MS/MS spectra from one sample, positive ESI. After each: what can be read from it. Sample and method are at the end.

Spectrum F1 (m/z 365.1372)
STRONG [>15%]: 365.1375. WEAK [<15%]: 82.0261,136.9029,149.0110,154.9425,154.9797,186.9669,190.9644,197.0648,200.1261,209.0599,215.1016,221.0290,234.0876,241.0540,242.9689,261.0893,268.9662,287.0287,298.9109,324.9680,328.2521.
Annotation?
Ion formula probably C20H22NaO5+. A better scan would help confirm this. Retention time: 0.7 min.

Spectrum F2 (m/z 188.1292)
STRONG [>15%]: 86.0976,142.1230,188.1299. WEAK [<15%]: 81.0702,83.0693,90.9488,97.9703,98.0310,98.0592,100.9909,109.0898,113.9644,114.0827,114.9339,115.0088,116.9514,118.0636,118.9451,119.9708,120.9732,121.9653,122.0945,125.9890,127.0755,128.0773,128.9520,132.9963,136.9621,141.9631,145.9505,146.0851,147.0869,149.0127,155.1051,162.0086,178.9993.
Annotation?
Ion C9H18NO3+, likely [M+H]+ of C9H17NO3; structure open. Likely class: Carboxylic acids and derivatives. Retention time: 0.7 min.
Peak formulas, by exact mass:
- m/z 81.0702 C6H9+ (C3H9NO3 lost)
- m/z 86.0976 C5H12N+ (C4H6O3 lost)
- m/z 127.0755 C7H11O2+ (C2H7NO lost)
- m/z 142.1230 C8H16NO+ (CH2O2 lost)
- m/z 188.1299 C9H18NO3+ precursor

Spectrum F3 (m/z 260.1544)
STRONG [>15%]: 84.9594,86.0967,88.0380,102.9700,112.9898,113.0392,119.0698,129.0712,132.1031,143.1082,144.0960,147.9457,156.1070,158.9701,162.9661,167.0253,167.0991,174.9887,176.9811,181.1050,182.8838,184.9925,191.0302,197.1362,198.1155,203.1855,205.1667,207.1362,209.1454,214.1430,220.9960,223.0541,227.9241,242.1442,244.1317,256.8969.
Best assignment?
Mass differences fit H2O to 242.1442. By mass alone: 86.0967 C5H12N+. Commonly read as 86.0967 (leucine or isoleucine immonium), though other structures fit. Retention time: 1.6 min.

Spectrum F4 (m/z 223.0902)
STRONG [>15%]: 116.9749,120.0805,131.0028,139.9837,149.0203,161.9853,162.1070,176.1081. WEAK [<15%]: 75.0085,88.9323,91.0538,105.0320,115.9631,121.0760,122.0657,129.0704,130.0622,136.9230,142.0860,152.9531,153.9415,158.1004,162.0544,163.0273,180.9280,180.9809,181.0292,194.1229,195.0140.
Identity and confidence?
By mass alone: 129.0704 C10H9+, 121.0760 C7H9N2+, 120.0805 C8H10N+, 91.0538 C7H7+. Commonly read as 120.0805 (phenylalanine immonium), though other structures fit. Retention time: 2.0 min.

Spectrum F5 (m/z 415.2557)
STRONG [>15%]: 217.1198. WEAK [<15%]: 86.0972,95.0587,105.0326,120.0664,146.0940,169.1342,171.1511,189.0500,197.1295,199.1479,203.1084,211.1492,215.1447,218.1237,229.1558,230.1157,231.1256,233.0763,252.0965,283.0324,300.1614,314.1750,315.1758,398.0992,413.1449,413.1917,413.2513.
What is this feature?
By mass alone: 169.1342 C9H17N2O+, 120.0664 C4H10NO3+. Retention time: 2.6 min.

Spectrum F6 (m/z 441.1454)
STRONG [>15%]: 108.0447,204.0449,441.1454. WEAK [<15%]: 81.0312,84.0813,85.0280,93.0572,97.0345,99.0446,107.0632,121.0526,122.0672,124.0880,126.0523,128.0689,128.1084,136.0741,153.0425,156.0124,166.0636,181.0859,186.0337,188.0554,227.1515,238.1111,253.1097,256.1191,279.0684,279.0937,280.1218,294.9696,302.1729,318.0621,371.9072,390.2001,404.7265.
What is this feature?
Likely Cc1cc(C)nc(NS(=O)(=O)c2ccc(NC3OC(CO)C(O)C(O)C3O)cc2)n1 (C18H24N4O7S, [M+H]+). Retention time: 2.6 min.
Peak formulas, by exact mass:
- m/z 84.0813 C5H10N+
- m/z 85.0280 C4H5O2+
- m/z 93.0572 C6H7N+•
- m/z 99.0446 C5H7O2+
- m/z 107.0632 C3H11N2S+
- m/z 108.0447 C6H6NO+
- m/z 124.0880 C6H10N3+ (piece *Nc1nc(C)cc(C)n1)
- m/z 128.1084 C7H14NO+
- m/z 153.0425 C7H7NO3+•
- m/z 156.0124 C6H6NO2S+
- m/z 181.0859 C10H13O3+
- m/z 188.0554 C7H10NO5+
- m/z 227.1515 C10H19N4O2+
- m/z 238.1111 C9H20NO4S+
- m/z 253.1097 C14H13N4O+ (C4H12O6S lost)
- m/z 256.1191 C12H18NO5+ (piece *c1ccc(NC2OC(CO)C(O)C(O)C2O)cc1)
- m/z 279.0937 C8H15N4O7+ (C10H10S lost)
- m/z 318.0621 C15H12NO7+ (C3H13N3S lost)
- m/z 441.1454 C18H25N4O7S+ precursor
Possible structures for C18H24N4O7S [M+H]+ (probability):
- Cc1cc(C)nc(NS(=O)(=O)c2ccc(NC3OC(CO)C(O)C(O)C3O)cc2)n1: 71%
- other: 29%

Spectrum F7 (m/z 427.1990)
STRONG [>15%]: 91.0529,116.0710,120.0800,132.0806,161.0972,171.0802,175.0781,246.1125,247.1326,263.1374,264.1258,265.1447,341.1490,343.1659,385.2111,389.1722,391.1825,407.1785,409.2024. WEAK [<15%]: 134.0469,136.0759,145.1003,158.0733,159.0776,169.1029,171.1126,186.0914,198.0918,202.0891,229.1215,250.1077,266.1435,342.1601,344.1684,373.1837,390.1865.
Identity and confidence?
Mass differences fit C6H10O5 to 265.1447. By mass alone: 132.0806 C9H10N+, 116.0710 C5H10NO2+. Retention time: 2.7 min.

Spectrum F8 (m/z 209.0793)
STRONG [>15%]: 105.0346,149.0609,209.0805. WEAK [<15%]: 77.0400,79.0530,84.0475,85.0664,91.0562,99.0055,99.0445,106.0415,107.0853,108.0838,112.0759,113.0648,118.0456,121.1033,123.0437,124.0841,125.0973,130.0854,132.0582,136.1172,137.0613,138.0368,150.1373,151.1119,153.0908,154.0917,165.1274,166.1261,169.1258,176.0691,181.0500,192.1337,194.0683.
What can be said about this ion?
Ion formula probably C9H14NaO4+. Retention time: 2.8 min.
Peak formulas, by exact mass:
- m/z 99.0055 C2H4NaO3+ (C7H10O lost)
- m/z 99.0445 C5H7O2+ (C4H7NaO2 lost)
- m/z 105.0346 C7H5O+ (C2H9NaO3 lost)
- m/z 107.0853 C8H11+ (CH3NaO4 lost)
- m/z 123.0437 C7H7O2+ (C2H7NaO2 lost)
- m/z 125.0973 C8H13O+ (CHNaO3 lost)
- m/z 149.0609 C9H9O2+ (H5NaO2 lost)
- m/z 209.0805 C9H14NaO4+ precursor

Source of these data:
Species: Homo sapiens
Acquired on: maXis
Extract: ethanol extraction
Recent antibiotic use: <1 week
Material: stool
Dataset: CMI - UVA Fecal Metabolomics 10.11.2018
